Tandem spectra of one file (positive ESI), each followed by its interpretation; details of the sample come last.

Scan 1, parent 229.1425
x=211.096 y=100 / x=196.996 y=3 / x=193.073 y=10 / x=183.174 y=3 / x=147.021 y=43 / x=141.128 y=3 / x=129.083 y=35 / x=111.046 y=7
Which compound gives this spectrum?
Tentative composition C12H21O4+. This scan alone may not settle the call. Some main peaks are unassigned, so the spectrum may be mixed. Retention 7 s.

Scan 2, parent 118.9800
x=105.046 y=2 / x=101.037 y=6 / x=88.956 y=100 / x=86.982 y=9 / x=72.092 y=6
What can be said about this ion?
Reads as inorganic or metal-containing ion. Estimated probability 0.80. Retention 10 s.

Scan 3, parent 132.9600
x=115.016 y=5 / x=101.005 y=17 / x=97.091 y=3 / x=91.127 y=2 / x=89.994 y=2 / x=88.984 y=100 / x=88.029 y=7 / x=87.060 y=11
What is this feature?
Reads as inorganic or metal-containing ion. This scan alone may not settle the call. Estimated probability 0.78. Retention 12 s.

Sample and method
Source: Homo sapiens
Instrument: LTQ Orbitrap Velos (Thermo Scientific)
Sample metadata: material: maternal plasma
Title: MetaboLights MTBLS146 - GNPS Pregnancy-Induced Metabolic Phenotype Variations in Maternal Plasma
Tags: Homo sapiens
Repository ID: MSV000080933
